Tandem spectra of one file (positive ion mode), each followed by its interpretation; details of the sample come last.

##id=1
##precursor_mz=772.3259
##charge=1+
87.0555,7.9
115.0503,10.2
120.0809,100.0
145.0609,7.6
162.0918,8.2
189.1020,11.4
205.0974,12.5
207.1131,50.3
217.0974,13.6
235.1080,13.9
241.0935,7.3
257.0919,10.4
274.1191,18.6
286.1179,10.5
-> Fragments with one fitting formula: 145.0609 C5H9N2O3+, 120.0809 C8H10N+, 115.0503 C4H7N2O2+, 87.0555 C3H7N2O+. Often a marker: 120.0809 (phenylalanine immonium); isomers are possible. It comes off at 243 s.

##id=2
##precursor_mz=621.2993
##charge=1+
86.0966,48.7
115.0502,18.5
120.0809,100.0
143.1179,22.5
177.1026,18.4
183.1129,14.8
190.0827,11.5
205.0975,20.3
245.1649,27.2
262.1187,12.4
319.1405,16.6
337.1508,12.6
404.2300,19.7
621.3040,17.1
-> Fragments with one fitting formula: 143.1179 C7H15N2O+, 120.0809 C8H10N+, 115.0502 C4H7N2O2+, 86.0966 C5H12N+. Often a marker: 120.0809 (phenylalanine immonium), 86.0966 (leucine or isoleucine immonium); isomers are possible. It comes off at 244 s.

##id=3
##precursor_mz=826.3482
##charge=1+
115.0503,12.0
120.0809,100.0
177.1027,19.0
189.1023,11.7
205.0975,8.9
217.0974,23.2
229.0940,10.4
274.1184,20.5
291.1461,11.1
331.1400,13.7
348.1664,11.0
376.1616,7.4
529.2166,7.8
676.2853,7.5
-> Fragments with one fitting formula: 120.0809 C8H10N+, 115.0503 C4H7N2O2+. Often a marker: 120.0809 (phenylalanine immonium); isomers are possible. It comes off at 249 s.

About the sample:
Source given for the study: environmental samples
Acquired on: Q Exactive
Study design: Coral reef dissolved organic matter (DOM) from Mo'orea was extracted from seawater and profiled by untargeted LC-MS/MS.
Setting: coral reef, Mo'orea
Material: seawater DOM (PPL extract)
Method: Q Exactive LC-MS/MS, PPL extract
Dataset: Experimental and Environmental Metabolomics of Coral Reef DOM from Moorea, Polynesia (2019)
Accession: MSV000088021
